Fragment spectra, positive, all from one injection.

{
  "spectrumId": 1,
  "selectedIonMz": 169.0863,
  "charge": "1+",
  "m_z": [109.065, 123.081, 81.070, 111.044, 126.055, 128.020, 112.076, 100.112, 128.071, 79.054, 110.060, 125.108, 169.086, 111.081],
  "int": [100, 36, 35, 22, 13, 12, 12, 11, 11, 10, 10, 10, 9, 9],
  "assignment": ["C7H9O+ (loss of C2H4O2)", "C8H11O+ (loss of CH2O2)", "C6H9+ (loss of C3H4O3)", "C6H7O2+ (loss of C3H6O)", "", "", "", "", "", "C6H7+ (loss of C3H6O3)", "", "", "C9H13O3+ precursor", "C7H11O+ (loss of C2H2O2)"]
}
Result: Ion C9H13O3+, likely [M+H]+ of C9H12O3; structure open. Retention 2.0 min.
Structure candidates for C9H12O3 [M+H]+, most likely first: 3-methyl-2-(3-oxobutyl)-2H-furan-5-one, CC(=O)CCC1OC(=O)C=C1C 9%; 3,5-dimethyl-5-(2-oxopropyl)furan-2-one, CC(=O)CC1(C)C=C(C)C(=O)O1 5%; CC(=O)CCC1=C(C)COC1=O (in silico) 4%; none of these 82%

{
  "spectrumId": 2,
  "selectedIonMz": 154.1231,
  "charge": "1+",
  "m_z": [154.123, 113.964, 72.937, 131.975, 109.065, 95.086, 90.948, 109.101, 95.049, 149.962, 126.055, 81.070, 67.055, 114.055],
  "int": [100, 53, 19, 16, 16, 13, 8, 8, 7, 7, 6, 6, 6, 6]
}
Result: Tentative composition C9H16NO+. A better scan would help confirm this. Retention 2.0 min.

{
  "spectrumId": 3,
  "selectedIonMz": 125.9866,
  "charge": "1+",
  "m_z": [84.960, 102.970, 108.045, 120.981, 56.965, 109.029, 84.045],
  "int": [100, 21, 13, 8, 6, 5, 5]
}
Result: Likely calcium adduct ion: CaC3H4NO2+. Retention 2.0 min.

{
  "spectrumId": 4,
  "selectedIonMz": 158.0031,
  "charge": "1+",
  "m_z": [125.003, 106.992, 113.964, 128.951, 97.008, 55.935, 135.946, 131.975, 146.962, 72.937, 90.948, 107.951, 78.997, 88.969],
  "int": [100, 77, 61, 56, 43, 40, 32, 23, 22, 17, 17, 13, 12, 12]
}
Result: Likely iron adduct ion: FeC5H10O2+. A better scan would help confirm this. Retention 2.1 min.

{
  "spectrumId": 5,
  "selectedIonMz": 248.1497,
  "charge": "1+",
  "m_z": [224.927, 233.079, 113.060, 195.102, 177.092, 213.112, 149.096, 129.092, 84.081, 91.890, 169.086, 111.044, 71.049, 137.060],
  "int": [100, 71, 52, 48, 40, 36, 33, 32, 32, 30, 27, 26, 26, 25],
  "assignment": ["", "", "C6H9O2+ (loss of C5H13NO3)", "C11H15O3+ (loss of 2 H2O + NH3)", "C11H13O2+ (loss of H9NO3)", "C11H17O4+ (loss of H2O + NH3)", "C10H13O+ (loss of CH9NO4)", "C7H13O2+ (loss of C4H9NO3)", "", "", "C9H13O3+ (loss of C2H9NO2)", "C6H7O2+ (loss of C5H15NO3)", "C4H7O+ (loss of C7H15NO4)", "C8H9O2+ (loss of C3H13NO3)"]
}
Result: Composition C11H22NO5+; not identified further. A better scan would help confirm this. Retention 2.1 min.

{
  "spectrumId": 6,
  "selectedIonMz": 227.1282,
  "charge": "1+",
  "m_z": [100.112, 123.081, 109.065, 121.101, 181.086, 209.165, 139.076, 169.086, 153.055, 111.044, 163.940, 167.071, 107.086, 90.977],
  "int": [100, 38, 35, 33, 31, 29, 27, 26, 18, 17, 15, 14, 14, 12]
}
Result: Precursor loses C2H6O to 181.086. Fragments with one fitting formula: 153.055 C8H9O3+, 123.081 C8H11O+, 121.101 C9H13+, 111.044 C6H7O2+, 109.065 C7H9O+, 107.086 C8H11+. Retention 2.1 min.

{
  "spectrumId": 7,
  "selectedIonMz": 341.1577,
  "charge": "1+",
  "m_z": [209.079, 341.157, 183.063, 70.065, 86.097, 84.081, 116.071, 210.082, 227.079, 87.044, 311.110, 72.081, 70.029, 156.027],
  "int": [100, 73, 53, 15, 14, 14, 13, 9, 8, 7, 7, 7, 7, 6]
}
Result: Fragments with one fitting formula: 116.071 C5H10NO2+, 87.044 C4H7O2+, 86.097 C5H12N+, 84.081 C5H10N+, 72.081 C4H10N+, 70.065 C4H8N+, 70.029 C3H4NO+. Retention 2.2 min.

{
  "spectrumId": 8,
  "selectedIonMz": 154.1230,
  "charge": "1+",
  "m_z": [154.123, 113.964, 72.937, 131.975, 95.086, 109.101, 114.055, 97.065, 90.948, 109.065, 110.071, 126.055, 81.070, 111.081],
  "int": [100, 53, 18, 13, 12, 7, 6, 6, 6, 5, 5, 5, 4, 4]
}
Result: Tentative composition C9H16NO+. Retention 2.2 min.

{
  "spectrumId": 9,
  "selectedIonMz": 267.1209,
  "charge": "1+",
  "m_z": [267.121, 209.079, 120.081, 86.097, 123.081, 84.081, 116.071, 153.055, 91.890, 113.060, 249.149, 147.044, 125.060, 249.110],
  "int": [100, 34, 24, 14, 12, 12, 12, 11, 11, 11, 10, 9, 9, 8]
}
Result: Precursor loses H2O to 249.110. Fragments with one fitting formula: 125.060 C7H9O2+, 123.081 C8H11O+, 120.081 C8H10N+, 116.071 C5H10NO2+, 113.060 C6H9O2+, 86.097 C5H12N+, 84.081 C5H10N+. Retention 2.2 min.

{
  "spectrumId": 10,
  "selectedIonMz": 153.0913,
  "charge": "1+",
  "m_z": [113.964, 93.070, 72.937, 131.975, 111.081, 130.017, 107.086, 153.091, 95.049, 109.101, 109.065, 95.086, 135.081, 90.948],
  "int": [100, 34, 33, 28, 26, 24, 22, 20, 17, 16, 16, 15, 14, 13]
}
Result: Composition C9H13O2+; not identified further. Some main peaks are unassigned, so the spectrum may be mixed. Retention 2.3 min.

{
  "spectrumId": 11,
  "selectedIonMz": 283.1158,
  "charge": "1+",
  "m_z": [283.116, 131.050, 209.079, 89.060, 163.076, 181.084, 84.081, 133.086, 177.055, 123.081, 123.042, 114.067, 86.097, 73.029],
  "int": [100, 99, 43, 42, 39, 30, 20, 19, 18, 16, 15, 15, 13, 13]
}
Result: Fragments with one fitting formula: 133.086 C6H13O3+, 123.081 C8H11O+, 114.067 C4H8N3O+, 89.060 C4H9O2+, 86.097 C5H12N+, 84.081 C5H10N+, 73.029 C3H5O2+. Retention 2.3 min.

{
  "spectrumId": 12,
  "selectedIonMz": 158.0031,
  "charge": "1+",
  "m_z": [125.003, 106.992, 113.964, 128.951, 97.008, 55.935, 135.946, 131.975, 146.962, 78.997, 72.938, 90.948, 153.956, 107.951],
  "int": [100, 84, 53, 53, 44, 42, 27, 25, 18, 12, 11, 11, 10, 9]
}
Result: Likely iron adduct ion: FeC5H10O2+. A better scan would help confirm this. Retention 2.3 min.

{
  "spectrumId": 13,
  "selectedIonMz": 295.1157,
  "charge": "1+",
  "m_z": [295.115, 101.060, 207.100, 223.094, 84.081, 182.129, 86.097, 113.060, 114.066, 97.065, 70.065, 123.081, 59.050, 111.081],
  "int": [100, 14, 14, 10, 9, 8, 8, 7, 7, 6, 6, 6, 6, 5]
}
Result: Fragments with one fitting formula: 123.081 C8H11O+, 114.066 C4H8N3O+, 113.060 C6H9O2+, 111.081 C7H11O+, 101.060 C5H9O2+, 97.065 C6H9O+, 86.097 C5H12N+, 84.081 C5H10N+, 70.065 C4H8N+, 59.050 C3H7O+. Formula candidates: C11H15N6O4+ 0.45. Retention 2.3 min.

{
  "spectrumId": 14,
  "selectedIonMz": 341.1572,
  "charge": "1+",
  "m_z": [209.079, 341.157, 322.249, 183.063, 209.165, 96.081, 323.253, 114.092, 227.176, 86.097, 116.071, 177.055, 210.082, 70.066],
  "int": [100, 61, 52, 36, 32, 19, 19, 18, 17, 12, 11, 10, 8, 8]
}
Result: Fragments with one fitting formula: 116.071 C5H10NO2+, 114.092 C6H12NO+, 96.081 C6H10N+, 86.097 C5H12N+, 70.066 C4H8N+. Retention 2.4 min.

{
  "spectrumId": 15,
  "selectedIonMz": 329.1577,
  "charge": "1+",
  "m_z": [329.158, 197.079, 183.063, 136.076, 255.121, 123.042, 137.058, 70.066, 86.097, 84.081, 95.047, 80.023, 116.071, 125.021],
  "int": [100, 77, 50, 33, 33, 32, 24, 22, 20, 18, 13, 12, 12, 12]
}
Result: Fragments with one fitting formula: 136.076 C8H10NO+, 116.071 C5H10NO2+, 86.097 C5H12N+, 84.081 C5H10N+, 70.066 C4H8N+. Retention 2.4 min.

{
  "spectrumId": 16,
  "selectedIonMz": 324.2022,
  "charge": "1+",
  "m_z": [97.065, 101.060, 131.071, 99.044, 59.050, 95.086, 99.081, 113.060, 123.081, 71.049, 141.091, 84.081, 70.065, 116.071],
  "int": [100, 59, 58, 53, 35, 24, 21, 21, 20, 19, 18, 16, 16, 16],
  "assignment": ["C6H9O+", "C5H9O2+", "C6H11O3+ (loss of C8H19NO4)", "C5H7O2+", "C3H7O+", "C7H11+", "C6H11O+", "C6H9O2+", "C8H11O+", "C4H7O+", "C8H13O2+ (loss of C6H17NO5)", "", "", ""]
}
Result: Ion C14H30NO7+, likely [M+NH4]+ of C14H26O7; structure open. Retention 2.4 min.

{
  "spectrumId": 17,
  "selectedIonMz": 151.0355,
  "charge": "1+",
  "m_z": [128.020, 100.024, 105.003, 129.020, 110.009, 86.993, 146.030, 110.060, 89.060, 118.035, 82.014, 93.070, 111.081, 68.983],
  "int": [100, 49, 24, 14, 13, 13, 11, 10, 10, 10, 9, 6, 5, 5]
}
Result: Likely magnesium adduct ion: MgC5H7N2O2+. Retention 2.4 min.

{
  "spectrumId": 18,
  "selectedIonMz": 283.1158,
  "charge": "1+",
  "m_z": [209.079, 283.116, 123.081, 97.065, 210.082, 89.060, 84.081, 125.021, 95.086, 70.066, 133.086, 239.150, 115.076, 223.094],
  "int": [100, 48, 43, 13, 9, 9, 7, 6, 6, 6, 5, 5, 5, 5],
  "assignment": ["C9H14NaO4+ (loss of C3H6O2)", "C12H20NaO6+ precursor", "C8H11O+ (loss of C4H9NaO5)", "C6H9O+ (loss of C6H11NaO5)", "", "C4H9O2+ (loss of C8H11NaO4)", "", "C4H6NaO3+ (loss of C8H14O3)", "C7H11+ (loss of C5H9NaO6)", "", "C6H13O3+ (loss of C6H7NaO3)", "", "C6H11O2+ (loss of C6H9NaO4)", "C10H16NaO4+ (loss of C2H4O2)"]
}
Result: Ion C12H20NaO6+, likely [M+Na]+ of C12H20O6; structure open. Retention 2.5 min.
Structure candidates for C12H20O6 [M+Na]+, most likely first: Cinbotolide D, CC1C(=O)OC(C)(C2OC(C)(O)C(O)C2C)C1O 6%; 1,2,3-tripropanoylglycerol, CCC(=O)OCC(COC(=O)CC)OC(=O)CC 6%; none of these 88%

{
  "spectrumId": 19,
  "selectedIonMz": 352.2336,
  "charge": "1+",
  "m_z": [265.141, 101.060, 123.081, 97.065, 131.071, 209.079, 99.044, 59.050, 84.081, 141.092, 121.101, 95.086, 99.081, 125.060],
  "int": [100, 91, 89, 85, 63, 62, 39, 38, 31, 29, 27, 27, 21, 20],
  "assignment": ["", "C5H9O2+", "C8H11O+", "C6H9O+", "C6H11O3+", "", "C5H7O2+", "C3H7O+", "", "C8H13O2+", "C9H13+", "C7H11+", "C6H11O+", "C7H9O2+"]
}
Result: Composition C16H34NO7+; not identified further. Retention 2.5 min.

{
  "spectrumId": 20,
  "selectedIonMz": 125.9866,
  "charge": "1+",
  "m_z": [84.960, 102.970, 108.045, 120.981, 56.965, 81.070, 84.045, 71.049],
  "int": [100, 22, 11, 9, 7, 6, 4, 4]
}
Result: Likely calcium adduct ion: CaC3H4NO2+. Retention 2.5 min.

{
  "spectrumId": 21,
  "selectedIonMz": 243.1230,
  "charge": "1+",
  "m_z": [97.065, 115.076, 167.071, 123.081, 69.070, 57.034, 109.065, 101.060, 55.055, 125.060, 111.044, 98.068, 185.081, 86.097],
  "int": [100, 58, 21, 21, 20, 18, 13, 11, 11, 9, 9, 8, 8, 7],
  "assignment": ["C6H9O+ (loss of C6H10O4)", "C6H11O2+ (loss of C6H8O3)", "C9H11O3+ (loss of C3H8O2)", "C8H11O+ (loss of C4H8O4)", "C5H9+ (loss of C7H10O5)", "C3H5O+ (loss of C9H14O4)", "C7H9O+ (loss of C5H10O4)", "C5H9O2+ (loss of C7H10O3)", "C4H7+ (loss of C8H12O5)", "C7H9O2+ (loss of C5H10O3)", "C6H7O2+ (loss of C6H12O3)", "", "C9H13O4+ (loss of C3H6O)", ""]
}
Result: Ion C12H19O5+, likely [M+H]+ of C12H18O5; structure open. Retention 2.5 min.

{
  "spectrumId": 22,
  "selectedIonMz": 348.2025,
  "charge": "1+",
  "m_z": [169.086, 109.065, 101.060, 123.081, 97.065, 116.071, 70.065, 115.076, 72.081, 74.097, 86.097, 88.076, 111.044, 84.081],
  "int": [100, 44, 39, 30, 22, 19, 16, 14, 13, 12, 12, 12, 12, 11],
  "assignment": ["C9H13O3+ (loss of C7H17NO4)", "C7H9O+", "C5H9O2+", "C8H11O+", "C6H9O+", "", "", "C6H11O2+", "", "", "", "", "C6H7O2+", ""]
}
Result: Ion C16H30NO7+, likely [M+NH4]+ of C16H26O7; structure open. Retention 2.5 min.

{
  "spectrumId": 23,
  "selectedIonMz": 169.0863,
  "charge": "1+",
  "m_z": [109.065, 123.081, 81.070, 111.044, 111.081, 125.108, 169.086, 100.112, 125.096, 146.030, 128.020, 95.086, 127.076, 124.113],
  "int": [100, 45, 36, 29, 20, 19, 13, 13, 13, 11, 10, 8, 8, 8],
  "assignment": ["C7H9O+ (loss of C2H4O2)", "C8H11O+ (loss of CH2O2)", "C6H9+ (loss of C3H4O3)", "C6H7O2+ (loss of C3H6O)", "C7H11O+ (loss of C2H2O2)", "", "C9H13O3+ precursor", "", "C8H13O+ (loss of CO2)", "", "", "C7H11+ (loss of C2H2O3)", "C7H11O2+ (loss of C2H2O)", ""]
}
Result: Ion C9H13O3+, likely [M+H]+ of C9H12O3; structure open. Retention 2.5 min.
Structure candidates for C9H12O3 [M+H]+, most likely first: 3-methyl-2-(3-oxobutyl)-2H-furan-5-one, CC(=O)CCC1OC(=O)C=C1C 9%; 3,5-dimethyl-5-(2-oxopropyl)furan-2-one, CC(=O)CC1(C)C=C(C)C(=O)O1 5%; CC(=O)CCC1=C(C)COC1=O (in silico) 4%; none of these 82%

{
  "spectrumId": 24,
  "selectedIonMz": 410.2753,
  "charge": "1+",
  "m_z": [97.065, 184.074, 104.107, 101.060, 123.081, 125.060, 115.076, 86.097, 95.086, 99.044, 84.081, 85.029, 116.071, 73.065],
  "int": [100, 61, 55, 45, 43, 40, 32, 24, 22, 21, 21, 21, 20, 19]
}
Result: Fragments with one fitting formula: 125.060 C7H9O2+, 123.081 C8H11O+, 116.071 C5H10NO2+, 115.076 C6H11O2+, 104.107 C5H14NO+, 101.060 C5H9O2+, 99.044 C5H7O2+, 97.065 C6H9O+, 95.086 C7H11+, 86.097 C5H12N+, 85.029 C4H5O2+, 84.081 C5H10N+, 73.065 C4H9O+. Retention 2.6 min.

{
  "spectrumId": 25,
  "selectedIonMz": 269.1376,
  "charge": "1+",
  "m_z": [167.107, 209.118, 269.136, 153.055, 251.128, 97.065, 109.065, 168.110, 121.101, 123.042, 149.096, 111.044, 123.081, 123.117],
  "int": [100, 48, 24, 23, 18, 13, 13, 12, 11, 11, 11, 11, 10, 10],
  "assignment": ["C10H15O2+ (loss of C4H6O3)", "C12H17O3+ (loss of C2H4O2)", "C14H21O5+ precursor", "C8H9O3+ (loss of C6H12O2)", "C14H19O4+ (loss of H2O)", "C6H9O+ (loss of C8H12O4)", "C7H9O+ (loss of C7H12O4)", "", "C9H13+ (loss of C5H8O5)", "", "C10H13O+ (loss of C4H8O4)", "C6H7O2+ (loss of C8H14O3)", "C8H11O+ (loss of C6H10O4)", "C9H15+ (loss of C5H6O5)"]
}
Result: Tentative composition C14H21O5+. This ion alone may not settle the call. Retention 2.6 min.

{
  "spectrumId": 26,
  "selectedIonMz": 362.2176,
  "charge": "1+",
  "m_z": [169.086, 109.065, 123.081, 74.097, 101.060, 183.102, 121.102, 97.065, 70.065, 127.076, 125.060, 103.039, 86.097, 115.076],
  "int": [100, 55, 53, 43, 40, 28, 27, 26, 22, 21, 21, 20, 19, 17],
  "assignment": ["C9H13O3+ (loss of C8H19NO4)", "C7H9O+", "C8H11O+", "", "C5H9O2+", "C10H15O3+ (loss of C7H17NO4)", "C9H13+", "C6H9O+", "", "C7H11O2+", "C7H9O2+", "C4H7O3+", "", "C6H11O2+"]
}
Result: Tentative composition C17H32NO7+. Retention 2.6 min.

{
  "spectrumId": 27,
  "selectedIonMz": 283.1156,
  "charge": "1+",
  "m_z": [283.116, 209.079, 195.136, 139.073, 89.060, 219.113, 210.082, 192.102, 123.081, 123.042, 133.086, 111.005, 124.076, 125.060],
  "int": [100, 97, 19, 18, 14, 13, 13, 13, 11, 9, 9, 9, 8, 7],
  "assignment": ["C12H20NaO6+ precursor", "C9H14NaO4+ (loss of C3H6O2)", "C10H20NaO2+ (loss of C2O4)", "C6H12NaO2+ (loss of C6H8O4)", "C4H9O2+ (loss of C8H11NaO4)", "", "", "", "C8H11O+ (loss of C4H9NaO5)", "C5H8NaO2+ (loss of C7H12O4)", "C6H13O3+ (loss of C6H7NaO3)", "C3H4NaO3+ (loss of C9H16O3)", "", "C7H9O2+ (loss of C5H11NaO4)"]
}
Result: Ion C12H20NaO6+, likely [M+Na]+ of C12H20O6; structure open. Retention 2.6 min.

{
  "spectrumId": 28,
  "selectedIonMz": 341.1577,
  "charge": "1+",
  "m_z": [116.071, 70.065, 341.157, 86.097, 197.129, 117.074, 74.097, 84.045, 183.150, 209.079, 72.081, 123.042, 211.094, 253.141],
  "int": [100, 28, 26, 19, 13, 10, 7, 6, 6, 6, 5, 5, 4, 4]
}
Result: Fragments with one fitting formula: 116.071 C5H10NO2+, 86.097 C5H12N+, 84.045 C4H6NO+, 74.097 C4H12N+, 70.065 C4H8N+. Retention 2.6 min.

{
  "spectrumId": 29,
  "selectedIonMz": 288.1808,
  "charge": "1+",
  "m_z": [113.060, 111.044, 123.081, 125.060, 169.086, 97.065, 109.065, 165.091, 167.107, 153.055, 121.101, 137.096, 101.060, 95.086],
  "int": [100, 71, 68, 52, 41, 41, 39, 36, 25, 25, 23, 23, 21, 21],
  "assignment": ["C6H9O2+ (loss of C8H17NO3)", "C6H7O2+ (loss of C8H19NO3)", "C8H11O+ (loss of C6H15NO4)", "C7H9O2+ (loss of C7H17NO3)", "C9H13O3+ (loss of C5H13NO2)", "C6H9O+ (loss of C8H17NO4)", "C7H9O+ (loss of C7H17NO4)", "", "C10H15O2+ (loss of C4H11NO3)", "C8H9O3+ (loss of C6H17NO2)", "C9H13+ (loss of C5H13NO5)", "C9H13O+ (loss of C5H13NO4)", "C5H9O2+ (loss of C9H17NO3)", "C7H11+ (loss of C7H15NO5)"]
}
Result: Ion C14H26NO5+, likely [M+NH4]+ of C14H22O5; structure open. Retention 2.6 min.

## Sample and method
Species: Mus musculus
Acquired on: Q Exactive
Run details: material: feces; treatment: mono-colonized with Bacteroides salanitronis
Study: Mono-Colonized GF Reporter Mice
Accession: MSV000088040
